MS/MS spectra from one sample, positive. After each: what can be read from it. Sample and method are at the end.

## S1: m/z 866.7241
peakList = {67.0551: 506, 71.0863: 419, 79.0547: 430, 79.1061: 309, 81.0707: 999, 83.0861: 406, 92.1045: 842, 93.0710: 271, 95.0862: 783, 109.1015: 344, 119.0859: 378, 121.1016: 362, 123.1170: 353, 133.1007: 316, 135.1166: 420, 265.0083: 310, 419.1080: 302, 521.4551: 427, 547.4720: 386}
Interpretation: Best ion formula, uncertain: C53H97NNaO6+. Another ion of the same compound would help confirm this. tR 3.5 min. CE 30.
Peaks: 67.0551 = C5H7+; 71.0863 = C5H11+; 79.0547 = C6H7+; 81.0707 = C6H9+; 83.0861 = C6H11+; 93.0710 = C7H9+; 95.0862 = C7H11+; 109.1015 = C8H13+; 119.0859 = C9H11+; 121.1016 = C9H13+; 123.1170 = C9H15+; 521.4551 = C31H62NaO4+; 547.4720 = C33H64NaO4+

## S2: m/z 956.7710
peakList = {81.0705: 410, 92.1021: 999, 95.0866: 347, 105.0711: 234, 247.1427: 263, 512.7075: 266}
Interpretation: Best ion formula, uncertain: C62H102NO6+. Some main peaks are unassigned, so the spectrum may be mixed. tR 3.5 min. CE 30.

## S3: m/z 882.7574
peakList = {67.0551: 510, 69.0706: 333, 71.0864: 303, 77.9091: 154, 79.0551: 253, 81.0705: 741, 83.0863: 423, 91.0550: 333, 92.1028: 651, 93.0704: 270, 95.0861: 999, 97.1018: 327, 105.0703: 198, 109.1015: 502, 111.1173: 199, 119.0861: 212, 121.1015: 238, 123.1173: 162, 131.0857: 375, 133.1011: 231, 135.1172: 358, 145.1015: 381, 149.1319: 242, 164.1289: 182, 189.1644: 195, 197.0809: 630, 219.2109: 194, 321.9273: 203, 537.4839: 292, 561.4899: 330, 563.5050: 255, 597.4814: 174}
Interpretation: C56H100NO6+; most likely C56H96O6 as [M+NH4]+. No structure assigned. A better scan would help confirm this. tR 3.5 min. CE 30.
Peaks: 67.0551 = C5H7+; 69.0706 = C5H9+; 71.0864 = C5H11+; 79.0551 = C6H7+; 81.0705 = C6H9+; 83.0863 = C6H11+; 91.0550 = C7H7+; 93.0704 = C7H9+; 95.0861 = C7H11+; 97.1018 = C7H13+; 105.0703 = C8H9+; 109.1015 = C8H13+; 111.1173 = C8H15+; 119.0861 = C9H11+; 121.1015 = C9H13+; 123.1173 = C9H15+; 131.0857 = C10H11+; 133.1011 = C10H13+; 135.1172 = C10H15+; 145.1015 = C11H13+; 164.1289 = C7H18NO3+; 189.1644 = C14H21+; 197.0809 = C10H13O4+; 219.2109 = C16H27+; 561.4899 = C36H65O4+; 563.5050 = C36H67O4+; 597.4814 = C38H63NO4+•

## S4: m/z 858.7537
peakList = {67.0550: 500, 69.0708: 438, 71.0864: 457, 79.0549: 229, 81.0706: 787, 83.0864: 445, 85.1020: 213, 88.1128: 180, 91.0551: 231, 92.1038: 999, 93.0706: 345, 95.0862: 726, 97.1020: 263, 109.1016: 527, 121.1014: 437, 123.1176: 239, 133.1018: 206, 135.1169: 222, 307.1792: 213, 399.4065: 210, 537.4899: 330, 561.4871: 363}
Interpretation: Ion formula C52H101NNaO6+; adduct and structure open. Another ion of the same compound would help confirm this. tR 3.5 min. CE 30.
Peaks: 67.0550 = C5H7+; 69.0708 = C5H9+; 71.0864 = C5H11+; 79.0549 = C6H7+; 81.0706 = C6H9+; 83.0864 = C6H11+; 85.1020 = C6H13+; 88.1128 = C5H14N+; 91.0551 = C7H7+; 93.0706 = C7H9+; 95.0862 = C7H11+; 97.1020 = C7H13+; 109.1016 = C8H13+; 121.1014 = C9H13+; 123.1176 = C9H15+; 133.1018 = C10H13+; 135.1169 = C10H15+; 561.4871 = C34H66NaO4+

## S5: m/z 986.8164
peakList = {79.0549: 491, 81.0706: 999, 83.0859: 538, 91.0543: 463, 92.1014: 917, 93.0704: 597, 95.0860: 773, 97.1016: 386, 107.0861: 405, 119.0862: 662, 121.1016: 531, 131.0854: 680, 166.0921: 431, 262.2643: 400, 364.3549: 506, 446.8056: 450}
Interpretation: Best ion formula, uncertain: C64H108NO6+. tR 3.6 min. CE 30.
Peaks: 79.0549 = C6H7+; 81.0706 = C6H9+; 83.0859 = C6H11+; 91.0543 = C7H7+; 93.0704 = C7H9+; 95.0860 = C7H11+; 97.1016 = C7H13+; 107.0861 = C8H11+; 119.0862 = C9H11+; 121.1016 = C9H13+; 131.0854 = C10H11+

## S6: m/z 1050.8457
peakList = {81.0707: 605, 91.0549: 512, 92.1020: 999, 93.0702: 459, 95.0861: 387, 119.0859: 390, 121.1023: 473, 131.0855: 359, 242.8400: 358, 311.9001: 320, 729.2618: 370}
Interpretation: Best ion formula, uncertain: C67H113NNaO6+. Another ion of the same compound would help confirm this. tR 3.6 min. CE 30.
Peaks: 81.0707 = C6H9+; 91.0549 = C7H7+; 93.0702 = C7H9+; 95.0861 = C7H11+; 119.0859 = C9H11+; 121.1023 = C9H13+; 131.0855 = C10H11+

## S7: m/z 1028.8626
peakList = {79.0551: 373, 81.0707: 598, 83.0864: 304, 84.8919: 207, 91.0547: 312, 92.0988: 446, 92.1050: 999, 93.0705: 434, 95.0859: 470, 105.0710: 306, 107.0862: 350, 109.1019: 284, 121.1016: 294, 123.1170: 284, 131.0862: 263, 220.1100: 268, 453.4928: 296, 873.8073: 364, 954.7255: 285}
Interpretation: Best ion formula, uncertain: C65H115NNaO6+. Another ion of the same compound would help confirm this. tR 3.6 min. CE 30.
Peaks: 79.0551 = C6H7+; 81.0707 = C6H9+; 83.0864 = C6H11+; 91.0547 = C7H7+; 93.0705 = C7H9+; 95.0859 = C7H11+; 105.0710 = C8H9+; 107.0862 = C8H11+; 109.1019 = C8H13+; 121.1016 = C9H13+; 123.1170 = C9H15+; 131.0862 = C10H11+; 220.1100 = C14H15NNa+

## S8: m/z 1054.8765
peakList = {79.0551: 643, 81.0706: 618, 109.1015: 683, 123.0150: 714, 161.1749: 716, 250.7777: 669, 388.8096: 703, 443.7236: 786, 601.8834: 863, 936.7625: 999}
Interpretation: Best ion formula, uncertain: C67H117NNaO6+. Another ion of the same compound would help confirm this. Some main peaks are unassigned, so the spectrum may be mixed. tR 3.6 min. CE 30.

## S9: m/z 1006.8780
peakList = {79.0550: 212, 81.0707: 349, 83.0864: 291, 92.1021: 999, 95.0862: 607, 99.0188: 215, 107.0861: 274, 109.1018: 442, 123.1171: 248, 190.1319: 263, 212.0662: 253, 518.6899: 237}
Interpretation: Best ion formula, uncertain: C65H116NO6+. tR 3.7 min. CE 30.
Peaks: 79.0550 = C6H7+; 81.0707 = C6H9+; 83.0864 = C6H11+; 95.0862 = C7H11+; 107.0861 = C8H11+; 109.1018 = C8H13+; 123.1171 = C9H15+

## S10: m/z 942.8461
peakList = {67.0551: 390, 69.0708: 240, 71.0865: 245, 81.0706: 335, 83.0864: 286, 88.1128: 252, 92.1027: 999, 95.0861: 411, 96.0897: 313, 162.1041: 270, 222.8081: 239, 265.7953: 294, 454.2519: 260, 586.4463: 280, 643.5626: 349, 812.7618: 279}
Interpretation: Best ion formula, uncertain: C60H112NO6+. tR 3.7 min. CE 30.

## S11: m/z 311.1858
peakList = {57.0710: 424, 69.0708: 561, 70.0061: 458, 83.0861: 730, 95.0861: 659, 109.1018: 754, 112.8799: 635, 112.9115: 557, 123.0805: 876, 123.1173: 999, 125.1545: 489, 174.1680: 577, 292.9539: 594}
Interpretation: Best ion formula, uncertain: C17H27O5+. The call may need more than this one scan. The spectrum may be mixed. tR 3.8 min. CE 30.
Peaks: 57.0710 = C4H9+; 69.0708 = C5H9+; 83.0861 = C6H11+; 95.0861 = C7H11+; 109.1018 = C8H13+; 123.0805 = C8H11O+; 123.1173 = C9H15+

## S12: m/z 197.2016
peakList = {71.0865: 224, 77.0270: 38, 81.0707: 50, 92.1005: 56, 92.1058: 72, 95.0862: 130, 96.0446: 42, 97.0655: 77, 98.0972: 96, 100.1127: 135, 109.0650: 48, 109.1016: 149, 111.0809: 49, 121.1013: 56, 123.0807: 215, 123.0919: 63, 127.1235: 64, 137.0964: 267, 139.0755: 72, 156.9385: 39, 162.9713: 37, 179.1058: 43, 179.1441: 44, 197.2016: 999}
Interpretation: Best ion formula, uncertain: C12H25N2+. The call may need more than this one scan. The spectrum may be mixed. tR 3.9 min. CE 30.

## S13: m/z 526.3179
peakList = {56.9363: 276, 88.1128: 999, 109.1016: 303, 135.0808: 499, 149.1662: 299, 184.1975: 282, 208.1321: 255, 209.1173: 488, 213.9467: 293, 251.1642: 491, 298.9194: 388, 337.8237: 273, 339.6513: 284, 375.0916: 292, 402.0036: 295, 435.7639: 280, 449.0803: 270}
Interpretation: Best ion formula, uncertain: C31H44NO6+. The call may need more than this one scan. Some main peaks are unassigned, so the spectrum may be mixed. The spectrum may be mixed. tR 4.3 min. CE 30.

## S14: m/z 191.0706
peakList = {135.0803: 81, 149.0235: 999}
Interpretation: Ion formula C11H11O3+; adduct and structure open. A better scan would help confirm this. The spectrum may be mixed. tR 4.4 min. CE 30.
Peaks: 135.0803 = C9H11O+ (loss of C2O2); 149.0235 = C8H5O3+ (loss of C3H6)
Structure candidates for C11H12O4 [M+H-H2O]+, most likely first: 0.19 2-propoxycarbonylbenzoic acid, CCCOC(=O)c1ccccc1C(=O)O; 0.81 other

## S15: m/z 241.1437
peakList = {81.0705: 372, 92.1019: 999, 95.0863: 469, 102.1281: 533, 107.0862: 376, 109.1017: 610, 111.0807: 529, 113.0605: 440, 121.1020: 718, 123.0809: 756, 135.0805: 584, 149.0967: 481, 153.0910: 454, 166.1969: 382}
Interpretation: Best ion formula, uncertain: C13H21O4+. The spectrum may be mixed. tR 4.5 min. CE 30.
Peaks: 81.0705 = C6H9+; 95.0863 = C7H11+; 107.0862 = C8H11+; 109.1017 = C8H13+; 111.0807 = C7H11O+; 113.0605 = C6H9O2+; 121.1020 = C9H13+; 123.0809 = C8H11O+; 135.0805 = C9H11O+; 149.0967 = C10H13O+ (loss of C3H8O3); 153.0910 = C9H13O2+ (loss of C4H8O2)

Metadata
Organism: Homo sapiens
Mass spectrometer: Thermo Q Exactive Orbitrap
This injection: extract: methanol; material: melanoma cells; strain: A375; method: positive ion mode, C18 reversed phase; chromatography: Reversed phase; Phenomenex Kinetex C18 (30 x 2.1mm,1.7 um)
Title: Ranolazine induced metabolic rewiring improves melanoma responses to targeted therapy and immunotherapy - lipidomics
